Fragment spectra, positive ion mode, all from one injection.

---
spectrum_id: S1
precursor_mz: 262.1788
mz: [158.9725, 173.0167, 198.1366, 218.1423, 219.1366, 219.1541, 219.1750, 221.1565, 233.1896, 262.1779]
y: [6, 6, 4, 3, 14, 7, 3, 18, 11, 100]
Mass differences fit HNCO to 219.1750. Retention 18.3 min.

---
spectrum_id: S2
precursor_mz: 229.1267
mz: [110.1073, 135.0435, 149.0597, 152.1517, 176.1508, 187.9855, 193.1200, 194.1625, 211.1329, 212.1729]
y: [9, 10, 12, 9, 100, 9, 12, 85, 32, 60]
Unknown. Retention 17.4 min.

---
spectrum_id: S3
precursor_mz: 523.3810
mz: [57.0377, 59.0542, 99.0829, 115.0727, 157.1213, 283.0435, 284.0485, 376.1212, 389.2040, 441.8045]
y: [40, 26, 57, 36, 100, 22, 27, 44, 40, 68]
Tentative composition C27H55O9+. This scan alone may not settle the call. Much of the strong signal is not assigned to this ion. Retention 20.2 min.

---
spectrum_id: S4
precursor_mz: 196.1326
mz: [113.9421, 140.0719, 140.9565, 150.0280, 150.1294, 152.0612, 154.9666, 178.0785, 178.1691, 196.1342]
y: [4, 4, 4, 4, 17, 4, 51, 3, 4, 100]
Tentative composition C11H18NO2+. This scan alone may not settle the call. Retention 18.5 min.

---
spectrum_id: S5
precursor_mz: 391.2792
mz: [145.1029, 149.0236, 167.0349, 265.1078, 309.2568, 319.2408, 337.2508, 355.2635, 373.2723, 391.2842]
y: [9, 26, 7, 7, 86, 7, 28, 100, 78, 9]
Candidate ion formulas, none certain: C19H39N2O6+ (score 0.88, explains 83%). The first would be C19H38N2O6 as [M+H]+. If C19H39N2O6+: fragments: 373.2723 C19H37N2O5+, 355.2635 C19H35N2O4+, 337.2508 C19H33N2O3+, 319.2408 C19H31N2O2+, 309.2568 C18H33N2O2+, 167.0349 C8H7O4+, 149.0236 C8H5O3+, 145.1029 C11H13+. Retention 19.0 min.

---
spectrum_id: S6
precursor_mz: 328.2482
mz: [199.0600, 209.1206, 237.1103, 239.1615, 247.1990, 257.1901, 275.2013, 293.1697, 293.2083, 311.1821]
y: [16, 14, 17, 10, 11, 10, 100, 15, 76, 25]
Tentative composition C18H34NO4+. Retention 18.5 min.

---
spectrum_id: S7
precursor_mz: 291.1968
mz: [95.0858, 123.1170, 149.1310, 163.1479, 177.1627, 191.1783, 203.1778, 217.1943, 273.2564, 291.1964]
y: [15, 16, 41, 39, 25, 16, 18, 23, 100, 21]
The ion is C18H27O3+. Retention 19.2 min.

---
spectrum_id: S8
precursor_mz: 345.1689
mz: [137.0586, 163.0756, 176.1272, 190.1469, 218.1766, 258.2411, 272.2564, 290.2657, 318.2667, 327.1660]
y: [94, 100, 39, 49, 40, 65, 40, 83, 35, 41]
The ion is C20H25O5+. Retention 17.2 min.

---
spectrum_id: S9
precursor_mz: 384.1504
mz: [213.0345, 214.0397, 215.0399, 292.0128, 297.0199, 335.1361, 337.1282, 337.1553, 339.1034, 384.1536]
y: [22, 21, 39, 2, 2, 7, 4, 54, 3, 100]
Not annotated. Retention 20.3 min.

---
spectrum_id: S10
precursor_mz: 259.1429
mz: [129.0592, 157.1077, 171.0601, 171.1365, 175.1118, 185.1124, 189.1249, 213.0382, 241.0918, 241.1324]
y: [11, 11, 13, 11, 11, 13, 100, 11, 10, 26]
Mass differences fit H2O to 241.1324. Candidate ion formulas, none certain: C10H19N4O4+ (score 0.27, explains 53%). Retention 18.0 min.

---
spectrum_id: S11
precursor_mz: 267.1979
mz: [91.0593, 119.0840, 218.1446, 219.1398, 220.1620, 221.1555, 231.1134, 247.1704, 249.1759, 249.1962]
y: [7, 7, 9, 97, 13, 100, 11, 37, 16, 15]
Mass differences fit C2H6O to 221.1555. Candidate ion formulas, none certain: C16H27O3+ (score 0.16, explains 36%). Retention 19.6 min.

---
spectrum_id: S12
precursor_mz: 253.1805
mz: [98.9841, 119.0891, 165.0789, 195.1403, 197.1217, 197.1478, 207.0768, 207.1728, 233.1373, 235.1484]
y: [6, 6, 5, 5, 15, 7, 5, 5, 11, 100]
Tentative composition C15H25O3+. This scan alone may not settle the call. Much of the strong signal is not assigned to this ion. Retention 19.2 min.

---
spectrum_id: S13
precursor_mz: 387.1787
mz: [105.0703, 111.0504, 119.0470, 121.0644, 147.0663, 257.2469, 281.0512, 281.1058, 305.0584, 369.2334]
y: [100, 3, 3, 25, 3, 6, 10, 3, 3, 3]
Ion C22H27O6+, likely [M+H]+ of C22H26O6; structure open. Estimated probability 0.90. Retention 18.5 min.
Possible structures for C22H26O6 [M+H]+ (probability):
- Cc1ccc(C2OC3COC(c4ccc(C)cc4)OC3C(C(O)CO)O2)cc1, p=0.51
- Cc1ccc(C2OCC(C3OC(c4ccc(C)cc4)OC3C(O)CO)O2)cc1, p=0.05
- Cc1ccc(C2OCC(C(O)C(O)C3COC(c4ccc(C)cc4)O3)O2)cc1, p=0.04
- something else, p=0.40
Annotated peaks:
- 121.0644 = C8H9O+
- 105.0703 = C8H9+

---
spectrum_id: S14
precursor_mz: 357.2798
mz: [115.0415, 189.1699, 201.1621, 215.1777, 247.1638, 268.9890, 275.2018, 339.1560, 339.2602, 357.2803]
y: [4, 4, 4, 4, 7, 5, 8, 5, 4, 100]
Tentative composition C24H37O2+. Retention 19.5 min.

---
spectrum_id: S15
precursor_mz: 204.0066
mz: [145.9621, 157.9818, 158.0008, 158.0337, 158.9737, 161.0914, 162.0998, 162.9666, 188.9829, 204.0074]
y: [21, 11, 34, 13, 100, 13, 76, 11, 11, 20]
Likely inorganic or metal-containing ion. Estimated probability 0.80. Retention 18.3 min.

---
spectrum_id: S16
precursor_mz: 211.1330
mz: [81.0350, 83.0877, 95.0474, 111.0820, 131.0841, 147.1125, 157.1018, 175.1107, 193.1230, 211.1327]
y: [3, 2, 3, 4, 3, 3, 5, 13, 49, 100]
Ion C12H19O3+, likely [M+H]+ of C12H18O3; structure open. Estimated probability 0.80. Retention 19.1 min.
Possible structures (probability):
- Jasmonic acid, CCC=CCC1C(=O)CCC1CC(=O)O as [M+H]+, p=0.14
- CC(C)(O)C=CC1=CC(O)C(C)(O)CC1O as [M+H-H2O]+, p=0.03
- something else, p=0.83
Annotated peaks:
- 211.1327 = C12H19O3+ (precursor)
- 193.1230 = C12H17O2+ (H2O lost)
- 175.1107 = C12H15O+ (2 H2O lost)
- 157.1018 = C12H13+ (3 H2O lost)
- 111.0820 = C7H11O+
- 81.0350 = C5H5O+

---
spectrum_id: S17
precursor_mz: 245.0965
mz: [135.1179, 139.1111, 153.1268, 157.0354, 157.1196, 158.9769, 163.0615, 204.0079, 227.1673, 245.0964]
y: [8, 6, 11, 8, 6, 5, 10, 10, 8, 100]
Low-mass fragments fit 135.1179 C10H15+. Retention 18.0 min.

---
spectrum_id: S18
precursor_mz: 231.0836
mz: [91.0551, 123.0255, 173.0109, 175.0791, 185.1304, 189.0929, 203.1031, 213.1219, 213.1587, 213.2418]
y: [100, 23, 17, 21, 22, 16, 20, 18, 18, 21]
Low-mass fragments fit 91.0551 C7H7+. Candidate ion formulas, none certain: C14H15OS+ (score 0.11, explains 26%). Retention 17.2 min.

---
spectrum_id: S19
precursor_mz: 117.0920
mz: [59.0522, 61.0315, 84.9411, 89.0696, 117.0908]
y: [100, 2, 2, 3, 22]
The ion is C6H13O2+. Much of the strong signal is not assigned to this ion. Retention 18.3 min.

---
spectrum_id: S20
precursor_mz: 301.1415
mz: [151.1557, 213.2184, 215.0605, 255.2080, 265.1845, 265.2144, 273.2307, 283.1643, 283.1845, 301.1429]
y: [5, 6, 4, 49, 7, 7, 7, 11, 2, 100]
The ion is C16H22NaO4+. This ion alone may not settle the call. Retention 20.2 min.

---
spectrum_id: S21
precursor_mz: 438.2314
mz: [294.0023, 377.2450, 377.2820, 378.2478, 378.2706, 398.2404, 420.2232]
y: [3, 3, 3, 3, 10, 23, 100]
Mass differences fit H2O to 420.2232. Candidate ion formulas, none certain: C19H36NO10+ (score 0.66, explains 66%); C23H36NO5S+ (score 0.30, explains 60%). The first would be C19H35NO10 as [M+H]+. Retention 19.1 min.

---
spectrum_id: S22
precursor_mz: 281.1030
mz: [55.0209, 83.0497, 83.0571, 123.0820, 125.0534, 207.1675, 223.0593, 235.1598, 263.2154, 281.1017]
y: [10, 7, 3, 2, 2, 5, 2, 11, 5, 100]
Low-mass fragments fit 123.0820 C8H11O+. Retention 19.0 min.

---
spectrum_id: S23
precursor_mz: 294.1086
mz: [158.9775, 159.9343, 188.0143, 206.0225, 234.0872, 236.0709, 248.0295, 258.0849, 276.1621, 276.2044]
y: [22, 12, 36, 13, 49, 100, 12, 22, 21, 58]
Mass differences fit C2H4O2 to 234.0872. Retention 18.0 min.

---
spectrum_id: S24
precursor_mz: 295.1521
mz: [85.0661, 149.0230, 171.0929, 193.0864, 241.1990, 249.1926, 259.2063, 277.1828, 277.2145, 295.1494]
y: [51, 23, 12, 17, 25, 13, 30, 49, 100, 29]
Low-mass fragments fit 85.0661 C5H9O+. Retention 18.7 min.

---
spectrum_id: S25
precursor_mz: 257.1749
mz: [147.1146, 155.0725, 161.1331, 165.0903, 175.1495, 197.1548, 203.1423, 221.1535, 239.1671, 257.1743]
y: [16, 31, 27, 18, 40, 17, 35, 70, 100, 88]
Ion C14H25O4+, likely [M+H]+ of C14H24O4; structure open. Estimated probability 0.83. Retention 18.4 min.
Annotated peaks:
- 257.1743 = C14H25O4+ (precursor)
- 239.1671 = C14H23O3+ (H2O lost)
- 221.1535 = C14H21O2+ (2 H2O lost)
- 203.1423 = C14H19O+ (3 H2O lost)
- 197.1548 = C12H21O2+ (C2H4O2 lost)
- 175.1495 = C13H19+ (CH6O4 lost)
- 161.1331 = C12H17+ (C2H8O4 lost)

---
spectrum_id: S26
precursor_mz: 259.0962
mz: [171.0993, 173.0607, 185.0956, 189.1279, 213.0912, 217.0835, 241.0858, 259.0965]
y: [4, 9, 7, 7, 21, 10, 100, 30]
Ion C15H15O4+, likely [M+H]+ of C15H14O4; structure open. Estimated probability 0.90. Retention 17.6 min.
Annotated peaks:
- 259.0965 = C15H15O4+ (precursor)
- 241.0858 = C15H13O3+ (H2O lost)
- 213.0912 = C14H13O2+ (CH2O2 lost)
- 185.0956 = C13H13O+ (C2H2O3 lost)
- 173.0607 = C11H9O2+ (C4H6O2 lost)

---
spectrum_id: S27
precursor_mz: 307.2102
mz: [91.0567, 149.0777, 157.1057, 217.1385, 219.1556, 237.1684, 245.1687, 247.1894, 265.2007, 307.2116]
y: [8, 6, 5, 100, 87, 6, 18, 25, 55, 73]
Mass differences fit C2H2O to 265.2007, C2H4O2 to 247.1894. Retention 19.4 min.

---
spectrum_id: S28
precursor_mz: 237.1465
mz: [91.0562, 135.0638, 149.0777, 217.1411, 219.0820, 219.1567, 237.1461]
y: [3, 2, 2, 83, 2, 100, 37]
The ion is C12H22NaO3+. This ion alone may not settle the call. Much of the strong signal is not assigned to this ion. Retention 19.5 min.

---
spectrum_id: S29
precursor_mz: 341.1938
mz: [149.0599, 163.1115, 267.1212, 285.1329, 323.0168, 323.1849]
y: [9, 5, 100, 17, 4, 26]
Ion C18H29O6+, likely [M+H]+ of C18H28O6; structure open. This scan alone may not settle the call. Estimated probability 0.77. Retention 18.9 min.
Possible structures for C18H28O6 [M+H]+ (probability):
- CC(C)(C)c1cc(CCC(=O)OCC(CO)(CO)CO)ccc1O (in silico), p=0.15
- something else, p=0.85
Annotated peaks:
- 323.1849 = C18H27O5+ (H2O lost)
- 285.1329 = C14H21O6+ (C4H8 lost)
- 267.1212 = C14H19O5+ (C4H10O lost)
- 163.1115 = C11H15O+
- 149.0599 = C9H9O2+

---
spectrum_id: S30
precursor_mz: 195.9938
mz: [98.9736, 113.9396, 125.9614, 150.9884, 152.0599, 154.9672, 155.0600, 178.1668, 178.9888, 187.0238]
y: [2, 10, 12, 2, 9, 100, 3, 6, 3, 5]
Likely inorganic or metal-containing ion. Estimated probability 0.80. Retention 19.5 min.

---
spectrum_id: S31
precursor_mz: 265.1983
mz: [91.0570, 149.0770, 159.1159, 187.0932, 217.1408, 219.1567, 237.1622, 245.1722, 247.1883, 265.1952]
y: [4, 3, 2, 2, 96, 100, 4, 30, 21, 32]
Mass differences fit H2O to 247.1883, C2H6O to 219.1567. Retention 18.1 min.

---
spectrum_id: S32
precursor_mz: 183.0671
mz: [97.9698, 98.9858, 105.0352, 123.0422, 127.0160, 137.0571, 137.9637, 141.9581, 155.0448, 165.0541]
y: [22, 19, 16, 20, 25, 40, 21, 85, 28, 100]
Tentative composition C9H11O4+. This scan alone may not settle the call. Retention 18.3 min.

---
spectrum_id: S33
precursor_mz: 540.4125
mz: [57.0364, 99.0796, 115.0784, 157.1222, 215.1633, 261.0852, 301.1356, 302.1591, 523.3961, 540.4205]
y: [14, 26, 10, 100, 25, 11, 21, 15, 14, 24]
The ion is C27H58NO9+. This scan alone may not settle the call. Estimated probability 0.91. Retention 20.1 min.
Annotated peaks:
- 215.1633 = C12H23O3+
- 157.1222 = C9H17O2+
- 99.0796 = C6H11O+

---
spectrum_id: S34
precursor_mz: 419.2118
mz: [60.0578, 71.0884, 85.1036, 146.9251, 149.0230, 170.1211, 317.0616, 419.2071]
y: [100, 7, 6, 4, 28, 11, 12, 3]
Candidate ion formulas, none certain: C23H29F2N2O3+ (score 0.77, explains 64%). The first would be C23H28F2N2O3 as [M+H]+. Retention 20.3 min.

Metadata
Instrument: TripleTOF 5600
Study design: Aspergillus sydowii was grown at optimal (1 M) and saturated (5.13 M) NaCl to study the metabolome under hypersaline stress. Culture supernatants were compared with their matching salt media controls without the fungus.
Material: culture medium
Run type: medium control
Method: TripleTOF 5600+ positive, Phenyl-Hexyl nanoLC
Treatment: 5.13 M NaCl
Project: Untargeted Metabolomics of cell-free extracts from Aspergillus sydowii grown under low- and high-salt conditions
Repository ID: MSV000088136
